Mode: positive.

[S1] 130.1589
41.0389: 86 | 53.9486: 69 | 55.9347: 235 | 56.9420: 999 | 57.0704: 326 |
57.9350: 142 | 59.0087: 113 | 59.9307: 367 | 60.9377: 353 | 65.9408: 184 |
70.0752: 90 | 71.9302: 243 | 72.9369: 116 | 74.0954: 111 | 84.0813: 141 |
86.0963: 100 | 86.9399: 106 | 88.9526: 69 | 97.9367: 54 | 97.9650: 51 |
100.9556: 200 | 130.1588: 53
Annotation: Ion formula C8H20N+; adduct and structure open. May be an in-source fragment. Some main peaks are unassigned, so the spectrum may be mixed.

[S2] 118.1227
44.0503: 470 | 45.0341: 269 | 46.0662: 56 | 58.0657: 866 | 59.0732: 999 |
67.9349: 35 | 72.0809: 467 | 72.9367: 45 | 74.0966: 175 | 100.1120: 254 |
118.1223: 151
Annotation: [M+H]+ of C6H15NO, probably N,N-Diethylethanolamine, CCN(CC)CCO. Likely class: Organonitrogen compounds.
Fragment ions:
44.0503: C2H6N+
45.0341: C2H5O+
58.0657: C3H8N+
72.0809: C4H10N+
74.0966: C4H12N+
100.1120: C6H14N+
118.1223: C6H16NO+ (precursor)
Chance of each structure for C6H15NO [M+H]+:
N,N-Diethylethanolamine, CCN(CC)CCO 80%
not listed 20%

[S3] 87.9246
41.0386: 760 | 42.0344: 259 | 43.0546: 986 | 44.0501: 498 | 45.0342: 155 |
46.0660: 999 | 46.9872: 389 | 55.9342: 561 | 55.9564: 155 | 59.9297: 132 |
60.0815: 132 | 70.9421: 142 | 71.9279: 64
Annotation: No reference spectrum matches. Formula: undetermined. Neutral losses: CO to 59.9297.

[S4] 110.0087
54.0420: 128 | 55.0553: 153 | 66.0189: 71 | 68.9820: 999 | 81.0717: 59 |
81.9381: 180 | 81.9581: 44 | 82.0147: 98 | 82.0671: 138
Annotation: Reads as inorganic or metal-containing ion.

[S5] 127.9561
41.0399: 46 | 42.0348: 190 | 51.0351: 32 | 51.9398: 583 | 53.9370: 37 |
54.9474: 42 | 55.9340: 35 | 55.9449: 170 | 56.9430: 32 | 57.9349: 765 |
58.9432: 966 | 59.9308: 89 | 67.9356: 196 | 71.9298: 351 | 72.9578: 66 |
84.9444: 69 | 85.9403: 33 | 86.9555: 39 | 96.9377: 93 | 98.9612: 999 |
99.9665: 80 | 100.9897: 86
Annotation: Reads as inorganic or metal-containing ion.

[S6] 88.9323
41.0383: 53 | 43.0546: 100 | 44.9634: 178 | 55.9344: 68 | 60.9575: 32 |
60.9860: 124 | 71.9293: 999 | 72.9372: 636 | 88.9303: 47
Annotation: Reads as inorganic or metal-containing ion.

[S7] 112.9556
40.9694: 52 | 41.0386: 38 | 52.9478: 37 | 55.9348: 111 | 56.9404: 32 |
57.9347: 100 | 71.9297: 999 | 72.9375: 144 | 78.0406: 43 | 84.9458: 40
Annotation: Reads as inorganic or metal-containing ion.

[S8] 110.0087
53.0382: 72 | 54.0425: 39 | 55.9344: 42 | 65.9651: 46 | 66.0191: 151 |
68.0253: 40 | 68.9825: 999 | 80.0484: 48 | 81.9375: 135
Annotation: Reads as inorganic or metal-containing ion.

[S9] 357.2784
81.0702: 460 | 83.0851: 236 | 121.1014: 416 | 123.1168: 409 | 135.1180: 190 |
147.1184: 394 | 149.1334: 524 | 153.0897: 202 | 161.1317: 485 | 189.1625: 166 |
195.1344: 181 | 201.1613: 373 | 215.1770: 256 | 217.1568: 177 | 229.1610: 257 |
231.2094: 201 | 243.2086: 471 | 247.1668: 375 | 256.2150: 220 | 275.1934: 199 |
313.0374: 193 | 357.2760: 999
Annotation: Ion formula C24H37O2+; adduct and structure open.

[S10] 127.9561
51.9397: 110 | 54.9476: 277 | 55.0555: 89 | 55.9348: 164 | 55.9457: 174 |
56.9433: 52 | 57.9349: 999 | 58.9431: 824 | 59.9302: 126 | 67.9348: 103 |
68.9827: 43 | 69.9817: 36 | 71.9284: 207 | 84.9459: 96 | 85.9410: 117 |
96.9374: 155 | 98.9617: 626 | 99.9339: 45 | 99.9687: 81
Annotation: Reads as inorganic or metal-containing ion.

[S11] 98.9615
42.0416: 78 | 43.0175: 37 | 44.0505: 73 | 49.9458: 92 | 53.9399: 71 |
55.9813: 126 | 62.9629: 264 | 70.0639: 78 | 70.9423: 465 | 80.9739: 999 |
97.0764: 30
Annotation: Reads as inorganic or metal-containing ion.

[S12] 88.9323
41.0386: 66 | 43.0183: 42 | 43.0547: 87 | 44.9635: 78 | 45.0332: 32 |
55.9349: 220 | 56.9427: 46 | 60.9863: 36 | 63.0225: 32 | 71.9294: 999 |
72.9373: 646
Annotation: Reads as inorganic or metal-containing ion.

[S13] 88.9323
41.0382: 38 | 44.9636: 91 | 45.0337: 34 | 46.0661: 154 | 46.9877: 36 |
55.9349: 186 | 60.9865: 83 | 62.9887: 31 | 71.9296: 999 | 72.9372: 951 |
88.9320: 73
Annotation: Reads as inorganic or metal-containing ion.

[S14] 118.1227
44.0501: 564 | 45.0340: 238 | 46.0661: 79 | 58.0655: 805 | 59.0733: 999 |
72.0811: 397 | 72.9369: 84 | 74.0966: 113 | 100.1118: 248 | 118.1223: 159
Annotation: [M+H]+ of C6H15NO, probably N,N-Diethylethanolamine, CCN(CC)CCO. Likely class: Organonitrogen compounds.
Fragment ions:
44.0501: C2H6N+
45.0340: C2H5O+
58.0655: C3H8N+
72.0811: C4H10N+
74.0966: C4H12N+
100.1118: C6H14N+
118.1223: C6H16NO+ (precursor)
Chance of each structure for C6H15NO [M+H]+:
N,N-Diethylethanolamine, CCN(CC)CCO 80%
not listed 20%

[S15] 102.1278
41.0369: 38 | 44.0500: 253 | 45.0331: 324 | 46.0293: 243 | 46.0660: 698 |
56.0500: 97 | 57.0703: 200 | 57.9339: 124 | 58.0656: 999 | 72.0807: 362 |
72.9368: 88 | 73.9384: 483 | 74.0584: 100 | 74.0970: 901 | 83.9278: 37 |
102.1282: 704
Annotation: [M+H]+ of C6H15N, probably Triethylamine, CCN(CC)CC. Likely class: Organonitrogen compounds.
Fragment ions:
44.0500: C2H6N+
46.0660: C2H8N+
57.0703: C4H9+
58.0656: C3H8N+
72.0807: C4H10N+
74.0970: C4H12N+
102.1282: C6H16N+ (precursor)
Chance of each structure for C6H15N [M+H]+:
Triethylamine, CCN(CC)CC 79%
not listed 21%

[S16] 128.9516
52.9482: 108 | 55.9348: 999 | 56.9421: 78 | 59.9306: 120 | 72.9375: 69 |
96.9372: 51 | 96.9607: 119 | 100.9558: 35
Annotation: Reads as inorganic or metal-containing ion.

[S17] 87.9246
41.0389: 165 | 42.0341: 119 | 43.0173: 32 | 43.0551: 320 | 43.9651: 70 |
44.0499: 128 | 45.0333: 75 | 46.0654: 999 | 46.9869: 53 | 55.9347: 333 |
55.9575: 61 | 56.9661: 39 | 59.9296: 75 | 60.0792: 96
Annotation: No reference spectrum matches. Formula: undetermined.

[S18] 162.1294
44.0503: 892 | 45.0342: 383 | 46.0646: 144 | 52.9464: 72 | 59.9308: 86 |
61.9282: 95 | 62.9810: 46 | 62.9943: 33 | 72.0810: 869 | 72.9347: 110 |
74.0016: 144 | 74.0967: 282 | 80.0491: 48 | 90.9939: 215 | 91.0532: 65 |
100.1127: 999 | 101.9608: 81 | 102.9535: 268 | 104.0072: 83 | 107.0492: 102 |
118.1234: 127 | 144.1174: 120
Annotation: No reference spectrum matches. Formula: undetermined. Neutral losses: H2O to 144.1174. By mass alone: 74.0967 C4H12N+, 72.0810 C4H10N+, 46.0646 C2H8N+, 44.0503 C2H6N+.

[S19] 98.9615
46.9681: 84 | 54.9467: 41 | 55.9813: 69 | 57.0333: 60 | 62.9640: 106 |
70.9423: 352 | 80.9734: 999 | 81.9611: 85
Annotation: Reads as inorganic or metal-containing ion.

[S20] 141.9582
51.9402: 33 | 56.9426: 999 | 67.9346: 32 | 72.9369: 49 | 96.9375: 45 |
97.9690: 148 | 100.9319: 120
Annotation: Reads as inorganic or metal-containing ion.

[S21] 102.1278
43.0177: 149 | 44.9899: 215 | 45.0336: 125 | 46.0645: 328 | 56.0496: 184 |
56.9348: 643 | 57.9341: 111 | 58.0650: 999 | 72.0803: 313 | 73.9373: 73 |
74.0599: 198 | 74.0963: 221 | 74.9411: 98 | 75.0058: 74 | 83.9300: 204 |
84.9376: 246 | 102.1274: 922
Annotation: Likely formula C6H15N ([M+H]+, ion C6H16N+).

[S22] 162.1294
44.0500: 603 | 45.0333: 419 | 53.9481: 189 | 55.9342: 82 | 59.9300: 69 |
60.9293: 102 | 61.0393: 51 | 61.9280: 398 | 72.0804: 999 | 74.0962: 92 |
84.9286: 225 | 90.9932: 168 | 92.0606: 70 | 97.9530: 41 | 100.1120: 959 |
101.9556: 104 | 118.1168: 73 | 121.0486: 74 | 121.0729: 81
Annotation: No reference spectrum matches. Formula: undetermined. By mass alone: 100.1120 C6H14N+, 74.0962 C4H12N+, 72.0804 C4H10N+, 44.0500 C2H6N+.

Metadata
Organism: Homo sapiens
Acquired on: 6545 Q-TOF LC/MS
Title: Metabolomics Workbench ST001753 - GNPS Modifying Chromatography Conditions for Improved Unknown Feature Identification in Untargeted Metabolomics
